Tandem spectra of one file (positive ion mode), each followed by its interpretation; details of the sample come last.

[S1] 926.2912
73.029 <3.89>
85.029 <10.21> C4H5O2+
96.007 <3.12>
97.029 <9.48> C5H5O2+
99.044 <4.01> C5H7O2+
109.029 <7.75> C6H5O2+
127.039 <95.31> C6H7O3+
145.049 <47.97> C6H9O4+
147.044 <100.00> C9H7O2+
165.054 <8.04> C9H9O3+
199.060 <4.61> C9H11O5+
253.070 <7.86> C12H13O6+
259.060 <27.27> C14H11O5+
271.081 <31.96> C12H15O7+
281.086 <3.60>
289.092 <20.80> C12H17O8+
310.809 <3.67>
407.076 <3.34>
423.330 <3.82>
435.129 <15.50> C21H23O10+
453.139 <5.98> C21H25O11+
475.166 <3.45>
747.153 <4.33>
ID: Ion formula probably C41H52NO23+. Another ion of the same compound would help confirm this. Elutes at 282 s.

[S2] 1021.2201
185.042 <4.04> C6H10NaO5+
287.073 <17.25> C10H16NaO8+
309.036 <6.83>
471.089 <100.00>
573.122 <39.04>
595.175 <3.50>
ID: Likely formula C39H51O28P ([M+Na]+, ion C39H51NaO28P+). Elutes at 284 s.

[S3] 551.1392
85.029 <6.84> C4H5O2+
97.029 <20.09> C5H5O2+
99.044 <3.11>
109.029 <3.30>
115.039 <15.27> C5H7O3+
127.039 <6.60> C6H7O3+
159.029 <3.18>
211.060 <9.82> C10H11O5+
287.054 <100.00> C15H11O6+
299.055 <5.79> C16H11O6+
303.049 <60.25> C15H11O7+
329.065 <8.95> C17H13O7+
353.065 <12.18> C19H13O7+ (loss of C6H14O7)
365.064 <3.04>
383.075 <22.51> C20H15O8+ (loss of C5H12O6)
401.086 <8.98> C20H17O9+ (loss of C5H10O5)
419.096 <26.20> C20H19O10+ (loss of C5H8O4)
ID: [M+H]+ of C25H26O14; a weak lead is O=c1c(OC2OC(CO)C(O)C2OC2OCC(O)C(O)C2O)c(-c2ccc(O)cc2)oc2cc(O)cc(O)c12 or something close to it. Class: Flavonoids. Elutes at 282 s.
Ranked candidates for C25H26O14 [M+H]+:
- O=c1c(OC2OC(CO)C(O)C2OC2OCC(O)C(O)C2O)c(-c2ccc(O)cc2)oc2cc(O)cc(O)c12 (0.14)
- O=c1c(OC2OCC(O)C(O)C2OC2OCC(O)C(O)C2O)c(-c2ccc(O)cc2)oc2cc(O)cc(O)c12 (0.04)
- not listed (0.82)

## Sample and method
Species: Asplenium musifolium
Instrument: Orbitrap Fusion
Material: flower
Setting: botanical garden, adult live plants
Dataset: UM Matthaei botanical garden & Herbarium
Tags: Plant peptides
